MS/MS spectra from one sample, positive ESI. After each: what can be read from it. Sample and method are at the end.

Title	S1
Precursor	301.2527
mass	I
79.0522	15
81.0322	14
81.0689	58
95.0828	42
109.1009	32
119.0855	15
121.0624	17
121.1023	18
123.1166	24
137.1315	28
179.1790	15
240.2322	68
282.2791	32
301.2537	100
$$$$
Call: By mass alone: 137.1315 C10H17+, 123.1166 C9H15+, 119.0855 C9H11+, 109.1009 C8H13+, 81.0689 C6H9+. No formula scored well. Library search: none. tR 287 s.

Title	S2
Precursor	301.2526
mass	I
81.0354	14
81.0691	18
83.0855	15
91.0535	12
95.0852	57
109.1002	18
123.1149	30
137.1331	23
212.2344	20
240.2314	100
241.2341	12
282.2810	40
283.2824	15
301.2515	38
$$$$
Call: Best ion formula, uncertain: C21H33O+. Some main peaks are unassigned, so the spectrum may be mixed. tR 288 s.

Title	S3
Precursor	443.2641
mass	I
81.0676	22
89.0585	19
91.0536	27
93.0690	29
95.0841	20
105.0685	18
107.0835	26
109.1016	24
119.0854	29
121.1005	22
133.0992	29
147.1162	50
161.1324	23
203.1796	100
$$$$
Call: Best ion formula, uncertain: C23H39O8+. Confidence 0.56. tR 276 s.
Fragment ions: 203.1796 = C15H23+ | 161.1324 = C12H17+ | 147.1162 = C11H15+ | 121.1005 = C9H13+ | 119.0854 = C9H11+ | 109.1016 = C8H13+ | 105.0685 = C8H9+ | 93.0690 = C7H9+ | 91.0536 = C7H7+ | 89.0585 = C4H9O2+
Chance of each structure for C23H38O8 [M+H]+: Cochliobolin E, CC(=O)OCC1C2C(COC3OC(CO)C(O)C(O)C3O)=C(C)C1(C)CCC2C(C)C, p=11% | not listed, p=89%

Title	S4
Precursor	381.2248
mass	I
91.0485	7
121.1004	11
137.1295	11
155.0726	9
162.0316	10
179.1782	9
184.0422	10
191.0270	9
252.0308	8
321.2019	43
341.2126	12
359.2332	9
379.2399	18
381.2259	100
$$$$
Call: Mass differences fit C2H4O2 to 321.2019. By mass alone: 121.1004 C9H13+. No formula scored well. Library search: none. tR 293 s.

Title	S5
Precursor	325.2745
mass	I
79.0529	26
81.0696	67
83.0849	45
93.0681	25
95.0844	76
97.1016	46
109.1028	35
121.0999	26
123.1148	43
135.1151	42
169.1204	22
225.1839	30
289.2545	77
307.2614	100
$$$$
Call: The ion is C20H37O3+. tR 294 s.

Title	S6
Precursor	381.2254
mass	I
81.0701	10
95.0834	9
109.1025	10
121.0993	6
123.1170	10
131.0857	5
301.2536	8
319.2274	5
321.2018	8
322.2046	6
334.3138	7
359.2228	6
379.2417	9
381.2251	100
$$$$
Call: The ion is C19H34NaO6+. A better scan would help confirm this. tR 294 s.

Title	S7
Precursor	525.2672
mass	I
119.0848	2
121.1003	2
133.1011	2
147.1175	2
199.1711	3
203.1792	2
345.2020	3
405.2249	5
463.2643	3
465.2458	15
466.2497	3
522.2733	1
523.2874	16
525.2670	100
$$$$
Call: Best ion formula, uncertain: C25H42NaO10+. This ion alone may not settle the call. Confidence 0.64. tR 275 s.
Fragment ions: 525.2670 = precursor | 463.2643 = C24H40NaO7+ loss of CH2O3 | 345.2020 = C19H30NaO4+ | 203.1792 = C15H23+ | 133.1011 = C10H13+ | 121.1003 = C9H13+ | 119.0848 = C9H11+

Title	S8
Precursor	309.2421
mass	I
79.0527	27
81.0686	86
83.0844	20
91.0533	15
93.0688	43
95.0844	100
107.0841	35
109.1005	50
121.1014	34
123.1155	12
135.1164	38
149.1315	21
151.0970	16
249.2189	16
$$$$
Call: Tentatively the lipid MG 16:2 (C19H34O4, [M+H-H2O]+). Confidence 0.56. tR 276 s.
Fragment ions: 249.2189 = C17H29O+ loss of C2H4O2 | 149.1315 = C11H17+ | 135.1164 = C10H15+ | 123.1155 = C9H15+ | 121.1014 = C9H13+ | 109.1005 = C8H13+ | 95.0844 = C7H11+ | 93.0688 = C7H9+ | 91.0533 = C7H7+ | 83.0844 = C6H11+ | 81.0686 = C6H9+

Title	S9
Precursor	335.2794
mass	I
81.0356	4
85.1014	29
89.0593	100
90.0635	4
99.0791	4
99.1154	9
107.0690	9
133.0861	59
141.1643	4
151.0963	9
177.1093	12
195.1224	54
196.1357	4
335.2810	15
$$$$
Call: [M+H]+ of C18H38O5; a weak lead is 2-[2-[2-(2-decoxyethoxy)ethoxy]ethoxy]ethanol, CCCCCCCCCCOCCOCCOCCOCCO or something close to it. Class: Organooxygen compounds. Confidence 0.54. tR 280 s.
Fragment ions: 335.2810 = precursor | 195.1224 = C8H19O5+ | 151.0963 = C6H15O4+ | 107.0690 = C4H11O3+ | 99.0791 = C6H11O+ | 85.1014 = C6H13+
Chance of each structure for C18H38O5 [M+H]+: 2-[2-[2-(2-decoxyethoxy)ethoxy]ethoxy]ethanol, CCCCCCCCCCOCCOCCOCCOCCO, p=54% | 2-[2-[2-[2-(3-methylnonoxy)ethoxy]ethoxy]ethoxy]ethanol, CCCCCCC(C)CCOCCOCCOCCOCCO, p=6% | 2-[2-[2-[2-(2-methylnonoxy)ethoxy]ethoxy]ethoxy]ethanol, CCCCCCCC(C)COCCOCCOCCOCCO, p=3% | not listed, p=37%

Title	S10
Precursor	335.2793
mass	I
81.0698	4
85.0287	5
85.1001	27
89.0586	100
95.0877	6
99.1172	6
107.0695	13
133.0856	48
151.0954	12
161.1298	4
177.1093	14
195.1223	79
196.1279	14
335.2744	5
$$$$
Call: [M+H]+ of C18H38O5; a weak lead is 2-[2-[2-(2-decoxyethoxy)ethoxy]ethoxy]ethanol, CCCCCCCCCCOCCOCCOCCOCCO or something close to it. Confidence 0.54. tR 279 s.
Fragment ions: 335.2744 = precursor | 195.1223 = C8H19O5+ | 151.0954 = C6H15O4+ | 107.0695 = C4H11O3+ | 99.1172 = C7H15+ | 85.1001 = C6H13+ | 85.0287 = C4H5O2+ | 81.0698 = C6H9+
Chance of each structure for C18H38O5 [M+H]+: 2-[2-[2-(2-decoxyethoxy)ethoxy]ethoxy]ethanol, CCCCCCCCCCOCCOCCOCCOCCO, p=54% | 2-[2-[2-[2-(3-methylnonoxy)ethoxy]ethoxy]ethoxy]ethanol, CCCCCCC(C)CCOCCOCCOCCOCCO, p=6% | 2-[2-[2-[2-(2-methylnonoxy)ethoxy]ethoxy]ethoxy]ethanol, CCCCCCCC(C)COCCOCCOCCOCCO, p=3% | not listed, p=37%

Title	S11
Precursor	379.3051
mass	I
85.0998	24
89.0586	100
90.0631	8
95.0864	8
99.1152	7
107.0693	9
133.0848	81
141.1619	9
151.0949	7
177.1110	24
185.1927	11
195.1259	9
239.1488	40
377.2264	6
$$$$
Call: Likely formula C20H42O6 ([M+H]+, ion C20H43O6+). Class: Organooxygen compounds. Confidence 0.95. tR 281 s.
Fragment ions: 239.1488 = C10H23O6+ | 177.1110 = C8H17O4+ | 151.0949 = C6H15O4+ | 133.0848 = C6H13O3+ | 107.0693 = C4H11O3+ | 89.0586 = C4H9O2+ | 85.0998 = C6H13+
Chance of each structure for C20H42O6 [M+H]+: 2-[2-[2-[2-(2-decoxyethoxy)ethoxy]ethoxy]ethoxy]ethanol, CCCCCCCCCCOCCOCCOCCOCCOCCO, p=30% | CCCCCCCCC(C)OCCOCCOCCOCCOCCO, p=17% | CCCCCCC(C)CCOCCOCCOCCOCCOCCO, p=4% | not listed, p=49%

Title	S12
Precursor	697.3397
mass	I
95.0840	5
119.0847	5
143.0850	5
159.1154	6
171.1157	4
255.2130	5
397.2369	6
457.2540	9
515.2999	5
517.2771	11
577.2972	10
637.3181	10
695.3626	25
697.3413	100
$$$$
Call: Mass differences fit C2H4O2 to 637.3181, C6H12O6 to 517.2771. By mass alone: 171.1157 C13H15+, 159.1154 C12H15+, 143.0850 C11H11+, 119.0847 C9H11+. No formula scored well. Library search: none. tR 291 s.

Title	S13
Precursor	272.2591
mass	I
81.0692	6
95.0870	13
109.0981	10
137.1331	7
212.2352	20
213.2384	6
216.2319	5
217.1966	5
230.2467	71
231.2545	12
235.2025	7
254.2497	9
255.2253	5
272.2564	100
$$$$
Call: Likely formula C16H33NO2 ([M+H]+, ion C16H34NO2+). Confidence 0.70. tR 294 s.
Fragment ions: 272.2564 = precursor | 230.2467 = C14H32NO+ loss of C2H2O | 216.2319 = C13H30NO+ loss of C3H4O | 212.2352 = C14H30N+ loss of C2H4O2 | 81.0692 = C6H9+

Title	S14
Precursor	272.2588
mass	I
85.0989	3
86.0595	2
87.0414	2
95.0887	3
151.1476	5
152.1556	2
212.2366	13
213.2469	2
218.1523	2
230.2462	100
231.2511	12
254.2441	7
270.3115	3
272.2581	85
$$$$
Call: Likely formula C16H33NO2 ([M+H]+, ion C16H34NO2+). A better scan would help confirm this. Confidence 0.71. tR 292 s.
Fragment ions: 272.2581 = precursor | 230.2462 = C14H32NO+ loss of C2H2O | 212.2366 = C14H30N+ loss of C2H4O2
Chance of each structure for C16H33NO2 [M+H]+: N-dodecyl-N-(2-hydroxyethyl)acetamide, CCCCCCCCCCCCN(CCO)C(C)=O, p=18% | not listed, p=82%

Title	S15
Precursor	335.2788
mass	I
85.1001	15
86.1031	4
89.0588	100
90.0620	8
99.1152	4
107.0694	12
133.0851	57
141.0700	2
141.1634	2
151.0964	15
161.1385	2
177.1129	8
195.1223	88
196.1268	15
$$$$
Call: [M+H]+ of C18H38O5; a weak lead is 2-[2-[2-(2-decoxyethoxy)ethoxy]ethoxy]ethanol, CCCCCCCCCCOCCOCCOCCOCCO or something close to it. Class: Organooxygen compounds. Confidence 0.56. tR 278 s.
Fragment ions: 195.1223 = C8H19O5+ | 151.0964 = C6H15O4+ | 107.0694 = C4H11O3+ | 85.1001 = C6H13+
Chance of each structure for C18H38O5 [M+H]+: 2-[2-[2-(2-decoxyethoxy)ethoxy]ethoxy]ethanol, CCCCCCCCCCOCCOCCOCCOCCO, p=56% | 2-[2-[2-[2-(3-methylnonoxy)ethoxy]ethoxy]ethoxy]ethanol, CCCCCCC(C)CCOCCOCCOCCOCCO, p=6% | 2-[2-[2-[2-(2-methylnonoxy)ethoxy]ethoxy]ethoxy]ethanol, CCCCCCCC(C)COCCOCCOCCOCCO, p=3% | not listed, p=35%

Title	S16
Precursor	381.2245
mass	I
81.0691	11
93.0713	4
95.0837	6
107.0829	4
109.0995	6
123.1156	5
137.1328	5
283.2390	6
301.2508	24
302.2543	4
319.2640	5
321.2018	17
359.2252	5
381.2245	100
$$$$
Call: Best ion formula, uncertain: C19H34NaO6+. tR 291 s.

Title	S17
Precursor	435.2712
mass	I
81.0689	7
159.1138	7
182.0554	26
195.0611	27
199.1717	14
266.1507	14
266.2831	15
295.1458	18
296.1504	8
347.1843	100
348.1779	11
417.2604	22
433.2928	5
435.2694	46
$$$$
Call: Mass differences fit H2O to 417.2604. By mass alone: 81.0689 C6H9+. No formula scored well. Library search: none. tR 296 s.

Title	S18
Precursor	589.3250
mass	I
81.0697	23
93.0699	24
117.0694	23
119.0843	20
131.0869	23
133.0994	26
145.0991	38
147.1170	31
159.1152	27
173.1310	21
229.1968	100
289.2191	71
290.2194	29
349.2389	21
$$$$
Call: By mass alone: 173.1310 C13H17+, 159.1152 C12H15+, 147.1170 C11H15+, 119.0843 C9H11+, 117.0694 C9H9+, 93.0699 C7H9+, 81.0697 C6H9+. No formula scored well. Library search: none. tR 286 s.

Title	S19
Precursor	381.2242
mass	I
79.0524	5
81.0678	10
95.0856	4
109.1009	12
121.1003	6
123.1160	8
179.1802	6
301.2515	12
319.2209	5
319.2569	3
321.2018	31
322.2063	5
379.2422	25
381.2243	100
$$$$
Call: Best ion formula, uncertain: C19H34NaO6+. A better scan would help confirm this. Confidence 0.78. tR 297 s.
Fragment ions: 381.2243 = precursor | 321.2018 = C17H30NaO4+ loss of C2H4O2 | 123.1160 = C9H15+ | 121.1003 = C9H13+ | 109.1009 = C8H13+ | 95.0856 = C7H11+

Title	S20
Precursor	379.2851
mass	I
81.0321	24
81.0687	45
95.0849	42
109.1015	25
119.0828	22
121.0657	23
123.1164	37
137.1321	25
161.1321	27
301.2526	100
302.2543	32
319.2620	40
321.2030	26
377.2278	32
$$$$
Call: Best ion formula, uncertain: C23H39O4+. Confidence 0.74. tR 287 s.
Fragment ions: 321.2030 = C19H29O4+ loss of C4H10 | 319.2620 = C21H35O2+ loss of C2H4O2 | 301.2526 = C21H33O+ loss of C2H6O3 | 161.1321 = C12H17+ | 137.1321 = C10H17+ | 123.1164 = C9H15+ | 109.1015 = C8H13+ | 95.0849 = C7H11+ | 81.0687 = C6H9+ | 81.0321 = C5H5O+

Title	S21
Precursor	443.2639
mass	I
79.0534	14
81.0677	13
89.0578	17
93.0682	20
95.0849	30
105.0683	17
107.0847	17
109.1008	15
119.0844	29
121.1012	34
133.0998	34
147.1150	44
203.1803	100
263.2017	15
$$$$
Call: Best ion formula, uncertain: C23H39O8+. A better scan would help confirm this. tR 275 s.

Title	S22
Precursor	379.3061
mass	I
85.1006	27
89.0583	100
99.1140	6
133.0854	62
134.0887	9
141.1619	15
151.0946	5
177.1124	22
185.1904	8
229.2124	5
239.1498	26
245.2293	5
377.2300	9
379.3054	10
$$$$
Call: Best ion formula, uncertain: C20H43O6+. A better scan would help confirm this. tR 282 s.

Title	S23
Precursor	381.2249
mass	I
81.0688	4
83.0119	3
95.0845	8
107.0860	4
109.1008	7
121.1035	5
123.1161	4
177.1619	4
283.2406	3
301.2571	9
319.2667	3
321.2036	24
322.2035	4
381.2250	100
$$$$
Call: Likely formula C19H34O6 ([M+Na]+, ion C19H34NaO6+). A better scan would help confirm this. Confidence 0.93. tR 292 s.
Fragment ions: 381.2250 = precursor | 123.1161 = C9H15+ | 109.1008 = C8H13+ | 107.0860 = C8H11+ | 95.0845 = C7H11+ | 83.0119 = C4H3O2+ | 81.0688 = C6H9+

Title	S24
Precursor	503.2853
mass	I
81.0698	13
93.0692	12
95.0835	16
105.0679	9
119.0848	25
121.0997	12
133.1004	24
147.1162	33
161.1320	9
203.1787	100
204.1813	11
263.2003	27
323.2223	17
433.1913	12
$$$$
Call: Mass differences fit C6H12O6 to 323.2223. By mass alone: 161.1320 C12H17+, 147.1162 C11H15+, 133.1004 C10H13+, 121.0997 C9H13+, 119.0848 C9H11+, 93.0692 C7H9+, 81.0698 C6H9+. No formula scored well. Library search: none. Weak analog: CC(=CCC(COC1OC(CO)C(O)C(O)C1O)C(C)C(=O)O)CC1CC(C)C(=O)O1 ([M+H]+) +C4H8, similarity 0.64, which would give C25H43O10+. tR 276 s.

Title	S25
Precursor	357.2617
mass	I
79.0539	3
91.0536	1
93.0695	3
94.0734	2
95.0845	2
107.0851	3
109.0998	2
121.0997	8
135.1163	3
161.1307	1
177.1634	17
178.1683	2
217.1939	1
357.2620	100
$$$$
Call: Likely formula C18H38O5 ([M+Na]+, ion C18H38NaO5+). This ion alone may not settle the call. Confidence 0.85. tR 283 s.
Fragment ions: 357.2620 = precursor | 217.1939 = C16H25+ | 177.1634 = C13H21+ | 135.1163 = C10H15+ | 121.0997 = C9H13+ | 109.0998 = C8H13+ | 107.0851 = C8H11+ | 95.0845 = C7H11+ | 93.0695 = C7H9+ | 91.0536 = C7H7+ | 79.0539 = C6H7+

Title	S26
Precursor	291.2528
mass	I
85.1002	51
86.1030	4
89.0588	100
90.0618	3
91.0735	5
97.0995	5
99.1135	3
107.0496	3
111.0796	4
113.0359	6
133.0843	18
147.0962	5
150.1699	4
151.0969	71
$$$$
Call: Likely formula C16H34O4 ([M+H]+, ion C16H35O4+). A better scan would help confirm this. Confidence 0.90. tR 281 s.
Fragment ions: 85.1002 = C6H13+
Chance of each structure for C16H34O4 [M+H]+: 2-[2-(2-decoxyethoxy)ethoxy]ethanol, CCCCCCCCCCOCCOCCOCCO, p=37% | not listed, p=63%

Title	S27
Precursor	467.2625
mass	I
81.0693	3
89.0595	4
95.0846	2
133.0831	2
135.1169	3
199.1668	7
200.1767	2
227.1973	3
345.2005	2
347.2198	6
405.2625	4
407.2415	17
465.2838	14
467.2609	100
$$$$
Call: Likely formula C23H40O8 ([M+Na]+, ion C23H40NaO8+). Confidence 0.82. tR 293 s.
Fragment ions: 467.2609 = precursor | 407.2415 = C23H35O6+ loss of H5NaO2 | 347.2198 = C21H31O4+ | 345.2005 = C19H30NaO4+ | 135.1169 = C10H15+ | 95.0846 = C7H11+ | 89.0595 = C4H9O2+ | 81.0693 = C6H9+

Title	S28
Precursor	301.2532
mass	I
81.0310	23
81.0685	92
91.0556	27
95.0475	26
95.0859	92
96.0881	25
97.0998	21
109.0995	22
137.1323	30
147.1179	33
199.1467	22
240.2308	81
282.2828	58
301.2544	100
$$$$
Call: By mass alone: 137.1323 C10H17+, 97.0998 C7H13+, 95.0859 C7H11+. No formula scored well. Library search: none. tR 286 s.

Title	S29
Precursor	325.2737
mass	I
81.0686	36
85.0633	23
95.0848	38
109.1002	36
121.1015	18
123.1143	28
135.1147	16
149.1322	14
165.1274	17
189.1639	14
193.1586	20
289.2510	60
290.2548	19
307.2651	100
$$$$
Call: The ion is C20H37O3+. A better scan would help confirm this. Confidence 0.97. tR 295 s.
Fragment ions: 289.2510 = C20H33O+ loss of 2 H2O | 193.1586 = C13H21O+ | 165.1274 = C11H17O+ | 149.1322 = C11H17+ | 121.1015 = C9H13+ | 109.1002 = C8H13+ | 95.0848 = C7H11+ | 81.0686 = C6H9+

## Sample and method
Species: Homo sapiens
MS platform: maXis
Method: maXis QTOF LC-MS
Project: American Gut Project - Subset of High vs Low Plant Eaters - MZmine Processing for FBMN
